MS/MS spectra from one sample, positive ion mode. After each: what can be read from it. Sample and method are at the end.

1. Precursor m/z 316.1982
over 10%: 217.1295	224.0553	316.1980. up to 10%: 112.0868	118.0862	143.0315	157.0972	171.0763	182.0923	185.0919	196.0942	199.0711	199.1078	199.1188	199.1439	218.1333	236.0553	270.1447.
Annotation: By mass alone: 157.0972 C7H13N2O2+, 118.0862 C5H12NO2+. Formula candidates: C13H26N5O4+ (score 0.16, explains 72%). RT = 37 s

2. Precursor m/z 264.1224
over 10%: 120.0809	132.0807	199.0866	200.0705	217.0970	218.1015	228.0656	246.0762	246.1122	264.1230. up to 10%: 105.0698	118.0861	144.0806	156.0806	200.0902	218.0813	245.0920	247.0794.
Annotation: Best ion formula, uncertain: C14H18NO4+. This scan alone may not settle the call. RT = 52 s

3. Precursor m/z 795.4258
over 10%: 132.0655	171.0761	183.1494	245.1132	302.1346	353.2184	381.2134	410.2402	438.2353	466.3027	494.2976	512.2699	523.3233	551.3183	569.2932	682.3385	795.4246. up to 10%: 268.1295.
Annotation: By mass alone: 171.0761 C7H11N2O3+, 132.0655 C5H10NO3+. RT = 135 s

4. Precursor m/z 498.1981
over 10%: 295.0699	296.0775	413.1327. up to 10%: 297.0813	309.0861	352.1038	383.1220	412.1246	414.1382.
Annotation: Formula candidates: C23H32NO11+ (score 0.66, explains 93%). Assuming C23H32NO11+: fragments: 412.1246 C18H22NO10+, 352.1038 C16H18NO8+, 296.0775 C13H14NO7+. RT = 229 s

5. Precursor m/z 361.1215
over 10%: 132.0113 [C4H6NO2S+]	249.0691 [C12H13N2O2S+ loss of C6H8O2]	277.0640 [C13H13N2O3S+ loss of C5H8O]. up to 10%: 118.0650	160.0062	162.0371 [C9H8NS+ loss of C9H13NO4]	172.0966	188.0010	216.0477	244.0637	250.0722	259.0534	278.0675.
Annotation: C18H21N2O4S+; most likely C18H20N2O4S as [M+H]+. No structure assigned. (p = 0.89). RT = 321 s

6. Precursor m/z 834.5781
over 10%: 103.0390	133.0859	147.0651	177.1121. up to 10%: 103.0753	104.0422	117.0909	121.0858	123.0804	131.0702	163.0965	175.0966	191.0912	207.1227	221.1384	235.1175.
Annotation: By mass alone: 131.0702 C6H11O3+, 103.0390 C4H7O3+. RT = 463 s

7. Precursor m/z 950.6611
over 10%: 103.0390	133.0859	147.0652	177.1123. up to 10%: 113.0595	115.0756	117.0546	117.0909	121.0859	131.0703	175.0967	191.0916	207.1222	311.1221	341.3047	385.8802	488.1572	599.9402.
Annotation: By mass alone: 131.0703 C6H11O3+, 103.0390 C4H7O3+. RT = 486 s

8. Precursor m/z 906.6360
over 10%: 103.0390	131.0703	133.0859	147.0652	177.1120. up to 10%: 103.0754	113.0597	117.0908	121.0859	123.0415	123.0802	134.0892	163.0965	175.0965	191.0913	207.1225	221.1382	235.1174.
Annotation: By mass alone: 131.0703 C6H11O3+, 117.0908 C6H13O2+, 103.0390 C4H7O3+. RT = 487 s

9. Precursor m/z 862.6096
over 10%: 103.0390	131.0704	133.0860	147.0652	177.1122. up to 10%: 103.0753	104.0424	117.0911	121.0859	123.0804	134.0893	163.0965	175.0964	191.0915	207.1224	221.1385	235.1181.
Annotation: By mass alone: 131.0704 C6H11O3+, 103.0390 C4H7O3+. RT = 487 s

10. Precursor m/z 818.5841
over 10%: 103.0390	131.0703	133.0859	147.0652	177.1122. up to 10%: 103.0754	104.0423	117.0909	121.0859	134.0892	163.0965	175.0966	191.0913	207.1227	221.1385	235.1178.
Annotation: By mass alone: 131.0703 C6H11O3+, 103.0390 C4H7O3+. RT = 488 s

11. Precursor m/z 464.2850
over 10%: 101.0598 [C5H9O2+]	107.0856 [C8H11+]	109.0649 [C7H9O+]	109.1012 [C8H13+]	111.0805 [C7H11O+]	113.0598 [C6H9O2+]	115.0754 [C6H11O2+]	121.1012 [C9H13+]	123.0416	123.0805 [C8H11O+]	125.0598 [C7H9O2+]	127.0753 [C7H11O2+]	137.0961 [C9H13O+]	139.0755 [C8H11O2+]	157.0861 [C8H13O3+]	169.0861 [C9H13O3+]	171.1380 [C10H19O2+]	419.2438.
Annotation: C22H42NO9+; most likely C22H38O9 as [M+NH4]+. No structure assigned. (p = 0.89). RT = 508 s

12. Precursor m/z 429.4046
over 10%: 303.3046 [C22H39+ loss of C3H14N2O3]	321.3151 [C22H41O+ loss of C3H12N2O2]	338.3417 [C22H44NO+ loss of C3H9NO2]	339.3453. up to 10%: 109.1011 [C8H13+]	111.0803	111.1167	113.0595	114.0913	121.1013 [C9H13+]	123.0415	123.0804 [C8H11O+]	123.1166	135.1168	149.1326 [C11H17+]	163.1482	212.2006	322.3178.
Annotation: Best ion formula, uncertain: C25H53N2O3+. (p = 0.75). RT = 511 s

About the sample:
Source: Bacillus sp. OV752
Instrument: Q Exactive
Sample: material: culture supernatant; strain: Bacillus sp. OV752; method: C18 reverse phase, positive mode, Q Exactive; medium: R2A; extract: methanol-water (1:1)
Dataset: Populus trees 153 microbial isolates
